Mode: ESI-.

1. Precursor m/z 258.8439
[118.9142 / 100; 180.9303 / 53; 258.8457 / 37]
Reads as inorganic or metal-containing ion. This scan alone may not settle the call. Confidence 0.78. Retention time: 0.7 min.

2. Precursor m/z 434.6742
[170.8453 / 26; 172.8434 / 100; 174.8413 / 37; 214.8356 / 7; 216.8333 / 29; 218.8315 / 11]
Reads as inorganic or metal-containing ion. Confidence 0.80. Retention time: 0.5 min.

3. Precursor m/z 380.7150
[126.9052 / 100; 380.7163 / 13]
Reads as inorganic or metal-containing ion. This scan alone may not settle the call. Confidence 0.78. Retention time: 0.5 min.

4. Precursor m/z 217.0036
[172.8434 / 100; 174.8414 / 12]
Reads as inorganic or metal-containing ion. Confidence 0.80. The spectrum may be mixed. Retention time: 0.7 min.

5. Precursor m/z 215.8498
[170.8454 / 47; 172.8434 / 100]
Reads as inorganic or metal-containing ion. This scan alone may not settle the call. Confidence 0.78. Retention time: 0.6 min.

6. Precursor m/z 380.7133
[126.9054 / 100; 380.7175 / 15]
Reads as inorganic or metal-containing ion. This scan alone may not settle the call. Confidence 0.77. Retention time: 0.6 min.

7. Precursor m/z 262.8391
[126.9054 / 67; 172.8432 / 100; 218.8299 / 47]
Reads as inorganic or metal-containing ion. Confidence 0.80. Retention time: 0.5 min.

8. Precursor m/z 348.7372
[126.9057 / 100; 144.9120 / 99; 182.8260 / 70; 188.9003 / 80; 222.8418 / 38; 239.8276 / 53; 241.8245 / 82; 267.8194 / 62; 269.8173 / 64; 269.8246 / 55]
Reads as inorganic or metal-containing ion. Confidence 0.80. Retention time: 0.6 min.

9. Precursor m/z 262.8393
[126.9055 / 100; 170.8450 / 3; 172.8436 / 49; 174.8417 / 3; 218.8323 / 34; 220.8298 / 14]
Reads as inorganic or metal-containing ion. Confidence 0.80. Retention time: 0.5 min.

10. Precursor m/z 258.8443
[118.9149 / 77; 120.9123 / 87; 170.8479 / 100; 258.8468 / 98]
Reads as inorganic or metal-containing ion. Confidence 0.80. Retention time: 0.6 min.

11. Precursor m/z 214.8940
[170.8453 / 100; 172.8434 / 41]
Reads as inorganic or metal-containing ion. This scan alone may not settle the call. Confidence 0.78. The spectrum may be mixed. Retention time: 0.6 min.

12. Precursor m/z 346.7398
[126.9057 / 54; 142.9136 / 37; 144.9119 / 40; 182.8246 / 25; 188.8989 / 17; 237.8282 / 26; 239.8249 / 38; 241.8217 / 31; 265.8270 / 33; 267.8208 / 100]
Reads as inorganic or metal-containing ion. Confidence 0.80. Retention time: 0.6 min.

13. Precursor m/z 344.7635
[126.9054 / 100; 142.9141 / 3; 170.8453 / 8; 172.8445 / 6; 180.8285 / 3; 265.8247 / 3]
Reads as inorganic or metal-containing ion. Confidence 0.80. Retention time: 0.5 min.

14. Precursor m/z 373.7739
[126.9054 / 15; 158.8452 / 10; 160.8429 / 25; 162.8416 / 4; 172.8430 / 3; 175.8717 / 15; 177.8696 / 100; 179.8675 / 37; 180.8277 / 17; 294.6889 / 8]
Reads as inorganic or metal-containing ion. Confidence 0.80. Retention time: 0.5 min.

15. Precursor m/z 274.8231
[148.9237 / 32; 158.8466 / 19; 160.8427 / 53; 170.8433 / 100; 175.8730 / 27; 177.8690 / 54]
Reads as inorganic or metal-containing ion. Confidence 0.80. Retention time: 0.5 min.

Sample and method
Organism: Asparagopsis taxiformis
MS platform: Bruker timsTOF
Study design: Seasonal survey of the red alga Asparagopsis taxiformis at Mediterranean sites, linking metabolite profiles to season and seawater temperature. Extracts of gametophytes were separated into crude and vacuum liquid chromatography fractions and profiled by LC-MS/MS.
Run details: sampling year: 2023; material: gametophyte thalli; time: Winter; chromatography: Reversed phase; Phenomenex Kinetex C18 (50 x 2.1mm,1.7um)
Dataset: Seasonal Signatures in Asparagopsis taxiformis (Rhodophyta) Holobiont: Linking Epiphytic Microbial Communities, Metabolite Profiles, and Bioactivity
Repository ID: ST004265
